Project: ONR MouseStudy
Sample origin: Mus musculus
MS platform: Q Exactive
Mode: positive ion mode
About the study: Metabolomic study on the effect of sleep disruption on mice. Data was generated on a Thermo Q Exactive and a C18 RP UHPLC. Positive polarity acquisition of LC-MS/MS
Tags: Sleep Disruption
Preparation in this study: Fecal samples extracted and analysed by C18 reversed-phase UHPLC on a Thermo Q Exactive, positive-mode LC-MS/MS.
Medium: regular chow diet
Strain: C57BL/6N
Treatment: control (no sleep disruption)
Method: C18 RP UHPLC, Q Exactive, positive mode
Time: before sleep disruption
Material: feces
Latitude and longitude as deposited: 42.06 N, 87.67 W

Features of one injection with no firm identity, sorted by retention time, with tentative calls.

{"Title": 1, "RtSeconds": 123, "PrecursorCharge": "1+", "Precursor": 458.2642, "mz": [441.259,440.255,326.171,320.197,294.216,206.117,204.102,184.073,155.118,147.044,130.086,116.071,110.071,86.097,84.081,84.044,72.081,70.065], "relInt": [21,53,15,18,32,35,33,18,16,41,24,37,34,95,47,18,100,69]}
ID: C25H36N3O5+; most likely C25H35N3O5 as [M+H]+. No structure assigned. Class: Phenols. This scan alone may not settle the call.
Ranked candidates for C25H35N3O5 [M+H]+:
0.08 NCCCCN(CCCNC(=O)CCc1ccc(O)cc1)C(=O)CCc1ccc(O)c(O)c1 (in silico)
0.05 NCCCCN(CCCNC(=O)CCc1ccc(O)c(O)c1)C(=O)CCc1ccc(O)cc1 (in silico)
0.87 other
Peaks:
70.065 C4H8N+
72.081 C4H10N+
84.044 C4H6NO+
84.081 C5H10N+
86.097 C5H12N+
110.071 C5H8N3+
116.071 C5H10NO2+
130.086 C6H12NO2+
147.044 C9H7O2+
155.118 C8H15N2O+
184.073 C9H12O4+•
204.102 C12H14NO2+
206.117 C12H16NO2+
294.216 C16H28N3O2+
320.197 C17H26N3O3+
326.171 C15H24N3O5+
440.255 C25H34N3O4+ (H2O lost)

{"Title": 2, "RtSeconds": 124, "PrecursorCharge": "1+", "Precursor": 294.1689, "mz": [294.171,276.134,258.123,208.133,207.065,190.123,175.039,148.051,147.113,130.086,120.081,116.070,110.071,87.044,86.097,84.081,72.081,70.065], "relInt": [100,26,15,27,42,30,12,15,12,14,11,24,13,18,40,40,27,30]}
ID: Tentative formulas, best first: C16H24NO4+ 0.73. If C16H24NO4+: fragment formulas: 208.133 C12H18NO2+, 207.065 C11H11O4+, 190.123 C12H16NO+, 87.044 C4H7O2+. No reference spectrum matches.

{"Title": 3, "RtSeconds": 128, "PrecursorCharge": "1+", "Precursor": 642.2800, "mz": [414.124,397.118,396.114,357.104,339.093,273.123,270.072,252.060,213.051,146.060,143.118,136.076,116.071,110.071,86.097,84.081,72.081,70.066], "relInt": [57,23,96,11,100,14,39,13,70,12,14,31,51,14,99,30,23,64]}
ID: By mass alone: 116.071 C5H10NO2+, 86.097 C5H12N+, 84.081 C5H10N+, 72.081 C4H10N+, 70.066 C4H8N+. Commonly read as 84.081 (lysine or pipecolate immonium), 70.066 (proline immonium), though other structures fit. No formula scored well. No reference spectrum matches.

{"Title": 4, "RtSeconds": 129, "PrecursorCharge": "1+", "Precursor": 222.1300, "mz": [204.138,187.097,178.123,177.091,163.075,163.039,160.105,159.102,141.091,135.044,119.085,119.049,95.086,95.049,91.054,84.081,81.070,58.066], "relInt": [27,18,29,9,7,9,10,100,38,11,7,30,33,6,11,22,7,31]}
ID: By mass alone: 119.085 C9H11+, 95.086 C7H11+, 91.054 C7H7+, 84.081 C5H10N+, 81.070 C6H9+, 58.066 C3H8N+. Commonly read as 84.081 (lysine or pipecolate immonium), though other structures fit. No formula scored well. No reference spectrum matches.

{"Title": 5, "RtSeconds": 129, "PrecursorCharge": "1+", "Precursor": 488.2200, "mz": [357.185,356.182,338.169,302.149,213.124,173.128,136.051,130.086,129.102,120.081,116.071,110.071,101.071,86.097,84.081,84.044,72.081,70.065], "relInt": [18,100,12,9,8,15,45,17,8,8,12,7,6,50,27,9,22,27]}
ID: By mass alone: 120.081 C8H10N+, 116.071 C5H10NO2+, 101.071 C4H9N2O+, 86.097 C5H12N+, 84.081 C5H10N+, 84.044 C4H6NO+, 72.081 C4H10N+, 70.065 C4H8N+. Commonly read as 86.097 (leucine or isoleucine immonium), 84.081 (lysine or pipecolate immonium), 70.065 (proline immonium), though other structures fit. No formula scored well. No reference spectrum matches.

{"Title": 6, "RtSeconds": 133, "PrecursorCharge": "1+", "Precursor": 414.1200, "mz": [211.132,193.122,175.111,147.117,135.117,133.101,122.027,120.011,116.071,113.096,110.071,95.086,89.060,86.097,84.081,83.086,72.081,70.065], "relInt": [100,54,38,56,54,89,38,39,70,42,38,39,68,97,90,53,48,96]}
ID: By mass alone: 147.117 C11H15+, 135.117 C10H15+, 116.071 C5H10NO2+, 95.086 C7H11+, 89.060 C4H9O2+, 86.097 C5H12N+, 84.081 C5H10N+, 83.086 C6H11+, 72.081 C4H10N+, 70.065 C4H8N+. Commonly read as 89.060 (polyethylene glycol unit), 86.097 (leucine or isoleucine immonium), 84.081 (lysine or pipecolate immonium), though other structures fit. Tentative formulas, best first: C18H24NO8S+ 0.21. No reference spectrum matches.

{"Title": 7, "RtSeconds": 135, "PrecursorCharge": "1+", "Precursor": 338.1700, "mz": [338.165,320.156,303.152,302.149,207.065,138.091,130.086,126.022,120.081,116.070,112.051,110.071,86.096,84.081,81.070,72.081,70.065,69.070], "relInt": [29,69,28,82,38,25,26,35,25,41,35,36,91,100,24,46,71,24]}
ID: Tentative composition C16H24N3O5+. This scan alone may not settle the call.
Peaks:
69.070 C5H9+
70.065 C4H8N+
72.081 C4H10N+
81.070 C6H9+
84.081 C5H10N+
86.096 C5H12N+
110.071 C5H8N3+
112.051 C4H6N3O+
116.070 C5H10NO2+
120.081 C8H10N+
130.086 C6H12NO2+
138.091 C8H12NO+
207.065 C11H11O4+
302.149 C16H20N3O3+ (2 H2O lost)

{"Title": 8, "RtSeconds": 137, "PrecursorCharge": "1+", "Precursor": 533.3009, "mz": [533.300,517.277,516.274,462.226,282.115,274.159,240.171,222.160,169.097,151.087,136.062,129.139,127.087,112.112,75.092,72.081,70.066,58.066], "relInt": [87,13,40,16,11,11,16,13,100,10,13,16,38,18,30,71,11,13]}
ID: Precursor loses NH3 to 516.274. Tentative formulas, best first: C32H41N2O5+ 0.63. If C32H41N2O5+: fragments: 516.274 C32H38NO5+, 462.226 C28H32NO5+, 274.159 C20H20N+, 169.097 C8H13N2O2+, 151.087 C8H11N2O+, 129.139 C7H17N2+, 127.087 C6H11N2O+, 112.112 C7H14N+, 75.092 C3H11N2+, 72.081 C4H10N+, 70.066 C4H8N+, 58.066 C3H8N+. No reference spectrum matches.

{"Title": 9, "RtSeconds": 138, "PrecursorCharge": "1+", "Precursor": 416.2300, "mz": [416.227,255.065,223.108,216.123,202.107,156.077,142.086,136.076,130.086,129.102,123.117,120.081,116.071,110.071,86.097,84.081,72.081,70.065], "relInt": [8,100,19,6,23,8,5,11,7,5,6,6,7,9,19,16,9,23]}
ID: C21H30N5O4+; most likely C21H29N5O4 as [M+H]+. No structure assigned. This scan alone may not settle the call.
Peaks:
70.065 C4H8N+
72.081 C4H10N+
84.081 C5H10N+
86.097 C5H12N+
110.071 C5H8N3+
116.071 C5H10NO2+
120.081 C8H10N+
123.117 C9H15+
129.102 C6H13N2O+
130.086 C6H12NO2+
136.076 C8H10NO+
142.086 C7H12NO2+
156.077 C6H10N3O2+
216.123 C10H18NO4+
223.108 C11H15N2O3+
255.065 C15H11O4+
416.227 precursor

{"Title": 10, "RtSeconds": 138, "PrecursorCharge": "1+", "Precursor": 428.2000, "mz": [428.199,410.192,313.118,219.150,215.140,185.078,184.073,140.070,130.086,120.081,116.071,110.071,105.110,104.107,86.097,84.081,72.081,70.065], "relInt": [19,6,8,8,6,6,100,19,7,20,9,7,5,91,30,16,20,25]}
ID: Probably LPC 9:1;O2, C17H34NO9P, as [M+H]+.
Peaks:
70.065 C4H8N+
72.081 C4H10N+
84.081 C5H10N+
86.097 C5H12N+
104.107 C5H14NO+
116.071 C5H10NO2+
120.081 C8H10N+
130.086 C6H12NO2+
140.070 C7H10NO2+
184.073 C5H15NO4P+
313.118 C15H22O5P+
410.192 C17H33NO8P+ (H2O lost)

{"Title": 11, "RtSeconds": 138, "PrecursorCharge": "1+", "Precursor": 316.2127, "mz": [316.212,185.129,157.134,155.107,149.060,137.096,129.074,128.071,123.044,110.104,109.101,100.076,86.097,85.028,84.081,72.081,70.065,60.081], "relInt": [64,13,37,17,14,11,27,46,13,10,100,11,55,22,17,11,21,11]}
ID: Tentatively the lipid CAR 9:1;O (C16H29NO5, [M+H]+).
Peaks:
60.081 C3H10N+
70.065 C4H8N+
72.081 C4H10N+
84.081 C5H10N+
85.028 C4H5O2+
86.097 C5H12N+
100.076 C5H10NO+
109.101 C8H13+
123.044 C7H7O2+
128.071 C6H10NO2+
137.096 C9H13O+
149.060 C9H9O2+
155.107 C9H15O2+
316.212 precursor

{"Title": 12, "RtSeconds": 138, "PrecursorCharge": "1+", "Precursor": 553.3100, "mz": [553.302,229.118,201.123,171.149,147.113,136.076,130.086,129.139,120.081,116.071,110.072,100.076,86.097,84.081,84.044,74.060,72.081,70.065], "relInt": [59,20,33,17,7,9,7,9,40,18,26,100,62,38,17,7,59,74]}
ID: By mass alone: 129.139 C7H17N2+, 120.081 C8H10N+, 116.071 C5H10NO2+, 86.097 C5H12N+, 84.081 C5H10N+, 84.044 C4H6NO+, 74.060 C3H8NO+, 72.081 C4H10N+, 70.065 C4H8N+. Commonly read as 120.081 (phenylalanine immonium), 86.097 (leucine or isoleucine immonium), 84.081 (lysine or pipecolate immonium), though other structures fit. No formula scored well. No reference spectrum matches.

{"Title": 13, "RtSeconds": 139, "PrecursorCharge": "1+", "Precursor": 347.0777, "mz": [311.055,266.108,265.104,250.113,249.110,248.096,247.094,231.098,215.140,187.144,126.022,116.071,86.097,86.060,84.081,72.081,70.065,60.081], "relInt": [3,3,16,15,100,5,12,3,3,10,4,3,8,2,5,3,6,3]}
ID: Tentative composition C12H20NaO8S+. Another ion of the same compound would help confirm this.
Peaks:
249.110 C12H18NaO4+ (H2O4S lost)
265.104 C12H18NaO5+ (H2O3S lost)

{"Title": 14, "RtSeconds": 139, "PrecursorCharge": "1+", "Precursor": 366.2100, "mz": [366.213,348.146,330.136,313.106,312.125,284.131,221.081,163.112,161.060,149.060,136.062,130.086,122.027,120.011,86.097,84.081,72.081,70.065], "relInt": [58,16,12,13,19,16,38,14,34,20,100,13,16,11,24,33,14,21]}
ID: By mass alone: 86.097 C5H12N+, 84.081 C5H10N+, 72.081 C4H10N+, 70.065 C4H8N+. Commonly read as 86.097 (leucine or isoleucine immonium), 84.081 (lysine or pipecolate immonium), 70.065 (proline immonium), though other structures fit. No formula scored well. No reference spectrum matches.

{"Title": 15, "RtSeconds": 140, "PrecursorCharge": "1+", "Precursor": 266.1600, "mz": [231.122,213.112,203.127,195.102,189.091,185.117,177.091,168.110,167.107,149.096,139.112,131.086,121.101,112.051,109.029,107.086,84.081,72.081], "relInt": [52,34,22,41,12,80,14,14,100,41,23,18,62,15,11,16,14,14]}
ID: Tentatively 2,3-dihydroxyundecanedioic acid, O=C(O)CCCCCCCC(O)C(O)C(=O)O or a related isomer (C11H20O6, [M+NH4]+).
Ranked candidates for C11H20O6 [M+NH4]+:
0.23 2,3-dihydroxyundecanedioic acid, O=C(O)CCCCCCCC(O)C(O)C(=O)O
0.77 other
Peaks:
107.086 C8H11+
109.029 C6H5O2+
131.086 C10H11+
139.112 C9H15O+
149.096 C10H13O+
167.107 C10H15O2+ (CH9NO4 lost)
177.091 C11H13O2+ (H11NO4 lost)
185.117 C10H17O3+ (CH7NO3 lost)
195.102 C11H15O3+ (H9NO3 lost)
203.127 C10H19O4+ (CH5NO2 lost)
213.112 C11H17O4+ (2 H2O + NH3 lost)
231.122 C11H19O5+ (H2O + NH3 lost)

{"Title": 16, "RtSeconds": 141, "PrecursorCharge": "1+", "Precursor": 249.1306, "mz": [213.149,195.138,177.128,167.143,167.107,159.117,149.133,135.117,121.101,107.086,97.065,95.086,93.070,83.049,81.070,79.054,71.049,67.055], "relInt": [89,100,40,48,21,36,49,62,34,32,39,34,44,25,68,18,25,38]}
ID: By mass alone: 159.117 C12H15+, 149.133 C11H17+, 135.117 C10H15+, 107.086 C8H11+, 95.086 C7H11+, 93.070 C7H9+, 81.070 C6H9+, 79.054 C6H7+, 67.055 C5H7+. No formula scored well. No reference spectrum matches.

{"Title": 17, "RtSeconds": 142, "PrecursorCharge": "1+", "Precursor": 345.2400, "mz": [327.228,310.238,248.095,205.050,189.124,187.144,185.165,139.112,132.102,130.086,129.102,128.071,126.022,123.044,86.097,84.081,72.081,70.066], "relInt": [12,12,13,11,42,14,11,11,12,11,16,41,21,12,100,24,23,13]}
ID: Precursor loses H2O to 327.228. Tentative formulas, best first: C17H33N2O5+ 0.50. Top candidate: [M+H]+ of C17H32N2O5. If C17H33N2O5+: assigned ions: 327.228 C17H31N2O4+, 189.124 C8H17N2O3+, 187.144 C9H19N2O2+, 185.165 C10H21N2O+, 139.112 C9H15O+, 132.102 C6H14NO2+, 130.086 C6H12NO2+, 129.102 C6H13N2O+, 128.071 C6H10NO2+, 123.044 C7H7O2+, 86.097 C5H12N+, 84.081 C5H10N+, 72.081 C4H10N+, 70.066 C4H8N+. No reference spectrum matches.

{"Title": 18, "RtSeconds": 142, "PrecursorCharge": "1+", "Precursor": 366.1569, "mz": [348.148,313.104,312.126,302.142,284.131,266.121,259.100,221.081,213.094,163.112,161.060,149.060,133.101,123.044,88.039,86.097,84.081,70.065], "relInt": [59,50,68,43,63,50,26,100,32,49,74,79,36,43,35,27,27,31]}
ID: Likely metal adduct ion.

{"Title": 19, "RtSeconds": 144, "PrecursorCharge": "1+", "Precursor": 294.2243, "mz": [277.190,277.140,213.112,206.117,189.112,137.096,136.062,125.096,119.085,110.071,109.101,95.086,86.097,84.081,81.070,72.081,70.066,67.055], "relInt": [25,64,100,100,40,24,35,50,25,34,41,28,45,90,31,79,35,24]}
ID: By mass alone: 119.085 C9H11+, 109.101 C8H13+, 95.086 C7H11+, 86.097 C5H12N+, 84.081 C5H10N+, 81.070 C6H9+, 72.081 C4H10N+, 70.066 C4H8N+, 67.055 C5H7+. Commonly read as 86.097 (leucine or isoleucine immonium), 84.081 (lysine or pipecolate immonium), 70.066 (proline immonium), though other structures fit. No formula scored well. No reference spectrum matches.

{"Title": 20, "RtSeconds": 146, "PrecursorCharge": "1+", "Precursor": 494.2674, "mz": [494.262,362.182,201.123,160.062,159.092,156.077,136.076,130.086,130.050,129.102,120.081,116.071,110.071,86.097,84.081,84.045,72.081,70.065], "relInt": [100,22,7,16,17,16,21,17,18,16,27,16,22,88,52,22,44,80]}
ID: By mass alone: 159.092 C10H11N2+, 130.050 C5H8NO3+, 120.081 C8H10N+, 116.071 C5H10NO2+, 86.097 C5H12N+, 84.081 C5H10N+, 84.045 C4H6NO+, 72.081 C4H10N+, 70.065 C4H8N+. Commonly read as 159.092 (tryptophan immonium), 120.081 (phenylalanine immonium), 86.097 (leucine or isoleucine immonium), though other structures fit. No formula scored well. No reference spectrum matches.

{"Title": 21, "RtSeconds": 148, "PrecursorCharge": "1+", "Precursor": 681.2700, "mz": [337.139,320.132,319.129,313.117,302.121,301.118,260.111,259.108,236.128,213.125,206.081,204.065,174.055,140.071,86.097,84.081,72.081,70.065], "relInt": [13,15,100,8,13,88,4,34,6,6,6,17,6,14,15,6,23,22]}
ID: By mass alone: 86.097 C5H12N+, 84.081 C5H10N+, 72.081 C4H10N+, 70.065 C4H8N+. Commonly read as 86.097 (leucine or isoleucine immonium), 70.065 (proline immonium), though other structures fit. Tentative formulas, best first: C28H45N2O17+ 0.10. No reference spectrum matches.

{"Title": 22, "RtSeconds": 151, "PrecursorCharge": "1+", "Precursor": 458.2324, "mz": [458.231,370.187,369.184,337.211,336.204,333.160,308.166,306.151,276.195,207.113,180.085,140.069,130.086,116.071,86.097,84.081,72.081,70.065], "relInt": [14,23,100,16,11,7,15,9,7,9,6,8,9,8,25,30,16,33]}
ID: By mass alone: 116.071 C5H10NO2+, 86.097 C5H12N+, 84.081 C5H10N+, 72.081 C4H10N+, 70.065 C4H8N+. Commonly read as 86.097 (leucine or isoleucine immonium), 84.081 (lysine or pipecolate immonium), 70.065 (proline immonium), though other structures fit. No formula scored well. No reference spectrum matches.

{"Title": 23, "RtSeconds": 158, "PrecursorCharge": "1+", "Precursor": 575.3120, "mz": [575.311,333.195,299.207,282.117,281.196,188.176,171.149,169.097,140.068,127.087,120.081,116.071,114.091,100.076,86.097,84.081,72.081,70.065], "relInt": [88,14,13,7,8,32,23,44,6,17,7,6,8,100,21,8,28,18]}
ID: By mass alone: 120.081 C8H10N+, 116.071 C5H10NO2+, 86.097 C5H12N+, 84.081 C5H10N+, 72.081 C4H10N+, 70.065 C4H8N+. Commonly read as 70.065 (proline immonium), though other structures fit. Tentative formulas, best first: C34H43N2O6+ 0.24. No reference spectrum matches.

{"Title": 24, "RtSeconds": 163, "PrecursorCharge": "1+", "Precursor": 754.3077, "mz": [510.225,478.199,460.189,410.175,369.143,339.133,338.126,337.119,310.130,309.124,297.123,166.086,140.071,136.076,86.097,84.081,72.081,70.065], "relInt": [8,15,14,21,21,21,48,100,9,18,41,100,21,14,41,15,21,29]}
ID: By mass alone: 86.097 C5H12N+, 84.081 C5H10N+, 72.081 C4H10N+, 70.065 C4H8N+. Commonly read as 86.097 (leucine or isoleucine immonium), 70.065 (proline immonium), though other structures fit. No formula scored well. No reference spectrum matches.

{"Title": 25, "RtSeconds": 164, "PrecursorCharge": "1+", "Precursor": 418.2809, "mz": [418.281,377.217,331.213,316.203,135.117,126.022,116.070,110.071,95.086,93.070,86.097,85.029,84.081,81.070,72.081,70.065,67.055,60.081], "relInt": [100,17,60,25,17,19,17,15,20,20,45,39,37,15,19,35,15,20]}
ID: Tentatively the lipid CAR 14:1;O3 (C21H39NO7, [M+H]+). This scan alone may not settle the call.
Peaks:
60.081 C3H10N+
67.055 C5H7+
70.065 C4H8N+
72.081 C4H10N+
81.070 C6H9+
84.081 C5H10N+
85.029 C4H5O2+
86.097 C5H12N+
93.070 C7H9+
95.086 C7H11+
116.070 C5H10NO2+
135.117 C10H15+
316.203 C20H28O3+•
331.213 C17H31O6+ (C4H9NO lost)
418.281 precursor
